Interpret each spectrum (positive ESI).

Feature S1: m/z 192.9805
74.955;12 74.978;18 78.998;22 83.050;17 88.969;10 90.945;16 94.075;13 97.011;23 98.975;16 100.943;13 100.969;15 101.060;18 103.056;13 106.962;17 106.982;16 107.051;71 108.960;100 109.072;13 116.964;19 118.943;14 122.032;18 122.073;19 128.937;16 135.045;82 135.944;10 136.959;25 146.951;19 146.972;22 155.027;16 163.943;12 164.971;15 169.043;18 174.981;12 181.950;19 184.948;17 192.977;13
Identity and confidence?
Reads as inorganic or metal-containing ion. A better scan would help confirm this. tR 104 s.

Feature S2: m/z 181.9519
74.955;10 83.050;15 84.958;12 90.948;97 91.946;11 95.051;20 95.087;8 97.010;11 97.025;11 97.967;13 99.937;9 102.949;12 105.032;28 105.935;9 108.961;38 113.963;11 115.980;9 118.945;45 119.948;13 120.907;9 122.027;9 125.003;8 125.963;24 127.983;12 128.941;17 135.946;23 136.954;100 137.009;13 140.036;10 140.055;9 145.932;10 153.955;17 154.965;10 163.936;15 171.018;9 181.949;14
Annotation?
Reads as inorganic or metal-containing ion. A better scan would help confirm this. tR 105 s.

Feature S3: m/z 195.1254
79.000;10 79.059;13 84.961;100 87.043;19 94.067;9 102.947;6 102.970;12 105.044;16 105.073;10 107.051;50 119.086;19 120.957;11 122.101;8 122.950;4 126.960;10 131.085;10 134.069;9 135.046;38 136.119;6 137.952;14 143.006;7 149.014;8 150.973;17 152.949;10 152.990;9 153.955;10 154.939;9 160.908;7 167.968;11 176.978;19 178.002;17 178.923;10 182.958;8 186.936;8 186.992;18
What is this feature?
By mass alone: 119.086 C9H11+. tR 105 s.

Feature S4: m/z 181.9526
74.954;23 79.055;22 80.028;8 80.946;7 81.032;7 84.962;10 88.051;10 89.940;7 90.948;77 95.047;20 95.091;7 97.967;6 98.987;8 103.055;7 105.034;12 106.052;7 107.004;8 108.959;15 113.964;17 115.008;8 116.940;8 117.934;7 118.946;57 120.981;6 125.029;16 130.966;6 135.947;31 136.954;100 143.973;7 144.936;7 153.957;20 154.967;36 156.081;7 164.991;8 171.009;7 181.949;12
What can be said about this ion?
Reads as inorganic or metal-containing ion. A better scan would help confirm this. tR 106 s.

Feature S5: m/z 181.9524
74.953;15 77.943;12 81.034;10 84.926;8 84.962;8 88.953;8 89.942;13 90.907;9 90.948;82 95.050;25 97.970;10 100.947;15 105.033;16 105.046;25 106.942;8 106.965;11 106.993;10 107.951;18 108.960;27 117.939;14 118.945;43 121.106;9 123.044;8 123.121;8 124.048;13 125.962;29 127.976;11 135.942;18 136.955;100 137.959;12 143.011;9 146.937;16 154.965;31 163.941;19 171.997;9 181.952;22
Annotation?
Reads as inorganic or metal-containing ion. A better scan would help confirm this. tR 107 s.

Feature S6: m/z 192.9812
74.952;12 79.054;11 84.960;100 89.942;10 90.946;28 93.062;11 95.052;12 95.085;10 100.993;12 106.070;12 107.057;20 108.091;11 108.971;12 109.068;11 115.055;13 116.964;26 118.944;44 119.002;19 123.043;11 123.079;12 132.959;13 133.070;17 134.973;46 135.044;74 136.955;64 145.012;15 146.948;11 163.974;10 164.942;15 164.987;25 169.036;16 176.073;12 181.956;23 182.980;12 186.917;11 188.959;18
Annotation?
Reads as inorganic or metal-containing ion. A better scan would help confirm this. tR 107 s.

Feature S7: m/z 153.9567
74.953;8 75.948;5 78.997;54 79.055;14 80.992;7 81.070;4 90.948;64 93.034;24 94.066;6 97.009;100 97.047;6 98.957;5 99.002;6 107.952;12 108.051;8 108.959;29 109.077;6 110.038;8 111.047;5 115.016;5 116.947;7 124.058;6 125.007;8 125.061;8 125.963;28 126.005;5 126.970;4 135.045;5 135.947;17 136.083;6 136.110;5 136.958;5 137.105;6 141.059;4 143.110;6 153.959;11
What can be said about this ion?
Neutral losses: H2O to 135.947, CH2O2 to 107.952. tR 112 s.

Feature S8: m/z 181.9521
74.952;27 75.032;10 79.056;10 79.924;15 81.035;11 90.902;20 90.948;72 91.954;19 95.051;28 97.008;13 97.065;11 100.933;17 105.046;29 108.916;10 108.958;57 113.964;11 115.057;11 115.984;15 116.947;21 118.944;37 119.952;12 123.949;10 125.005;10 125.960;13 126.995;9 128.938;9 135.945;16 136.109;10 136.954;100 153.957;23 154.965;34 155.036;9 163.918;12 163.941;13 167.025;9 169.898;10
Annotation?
Reads as inorganic or metal-containing ion. A better scan would help confirm this. tR 116 s.

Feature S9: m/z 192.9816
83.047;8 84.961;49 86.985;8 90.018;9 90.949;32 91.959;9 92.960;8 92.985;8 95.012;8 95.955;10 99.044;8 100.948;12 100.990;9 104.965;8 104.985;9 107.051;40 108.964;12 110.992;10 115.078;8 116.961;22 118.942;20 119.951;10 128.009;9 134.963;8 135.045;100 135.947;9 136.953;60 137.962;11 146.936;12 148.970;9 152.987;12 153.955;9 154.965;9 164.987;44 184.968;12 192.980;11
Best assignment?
Reads as inorganic or metal-containing ion. A better scan would help confirm this. tR 116 s.

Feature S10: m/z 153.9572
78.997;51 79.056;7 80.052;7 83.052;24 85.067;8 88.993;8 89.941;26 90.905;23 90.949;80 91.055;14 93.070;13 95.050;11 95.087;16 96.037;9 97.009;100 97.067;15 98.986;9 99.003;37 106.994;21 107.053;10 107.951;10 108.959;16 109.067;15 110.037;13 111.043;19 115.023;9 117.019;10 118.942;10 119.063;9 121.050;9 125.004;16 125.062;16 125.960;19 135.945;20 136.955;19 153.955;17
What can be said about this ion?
Neutral losses: CH2O2 to 107.951, CH2O2 + H2O to 89.941. tR 119 s.

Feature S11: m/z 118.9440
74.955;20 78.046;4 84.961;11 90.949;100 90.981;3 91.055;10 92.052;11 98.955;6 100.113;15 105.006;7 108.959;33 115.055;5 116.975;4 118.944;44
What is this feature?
Reads as inorganic or metal-containing ion. tR 120 s.

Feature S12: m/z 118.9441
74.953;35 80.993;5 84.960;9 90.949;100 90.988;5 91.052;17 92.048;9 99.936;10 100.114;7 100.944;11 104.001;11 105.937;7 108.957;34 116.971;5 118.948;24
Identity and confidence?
Reads as inorganic or metal-containing ion. tR 121 s.

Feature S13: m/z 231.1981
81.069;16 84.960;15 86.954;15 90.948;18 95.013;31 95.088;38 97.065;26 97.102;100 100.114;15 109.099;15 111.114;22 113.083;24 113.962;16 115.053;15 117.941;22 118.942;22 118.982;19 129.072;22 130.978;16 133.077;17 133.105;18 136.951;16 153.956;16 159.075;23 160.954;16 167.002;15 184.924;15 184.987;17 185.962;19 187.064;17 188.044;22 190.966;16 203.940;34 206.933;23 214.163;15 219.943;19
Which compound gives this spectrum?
By mass alone: 97.102 C7H13+. tR 122 s.

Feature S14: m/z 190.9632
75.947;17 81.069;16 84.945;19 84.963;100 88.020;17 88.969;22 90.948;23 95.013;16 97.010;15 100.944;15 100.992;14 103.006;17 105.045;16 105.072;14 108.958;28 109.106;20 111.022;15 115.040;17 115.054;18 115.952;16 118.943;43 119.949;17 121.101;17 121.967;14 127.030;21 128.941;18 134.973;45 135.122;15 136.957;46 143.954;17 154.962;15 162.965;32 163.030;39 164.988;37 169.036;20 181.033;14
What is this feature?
Reads as inorganic or metal-containing ion. A better scan would help confirm this. tR 122 s.

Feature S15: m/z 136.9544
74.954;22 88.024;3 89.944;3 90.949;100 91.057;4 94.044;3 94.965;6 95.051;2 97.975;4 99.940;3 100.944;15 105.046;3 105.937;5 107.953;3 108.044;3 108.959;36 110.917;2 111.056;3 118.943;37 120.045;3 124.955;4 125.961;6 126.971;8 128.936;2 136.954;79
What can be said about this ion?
Reads as inorganic or metal-containing ion. tR 123 s.

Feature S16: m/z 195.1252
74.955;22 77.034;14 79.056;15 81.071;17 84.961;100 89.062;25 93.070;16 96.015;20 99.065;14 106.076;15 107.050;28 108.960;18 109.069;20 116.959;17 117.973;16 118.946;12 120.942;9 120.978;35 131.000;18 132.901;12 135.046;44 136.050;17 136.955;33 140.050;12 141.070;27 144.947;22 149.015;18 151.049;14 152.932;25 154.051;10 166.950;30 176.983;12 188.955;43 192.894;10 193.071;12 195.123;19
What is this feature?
Not annotated. tR 124 s.

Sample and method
Instrument: maXis
Run type: blank
Title: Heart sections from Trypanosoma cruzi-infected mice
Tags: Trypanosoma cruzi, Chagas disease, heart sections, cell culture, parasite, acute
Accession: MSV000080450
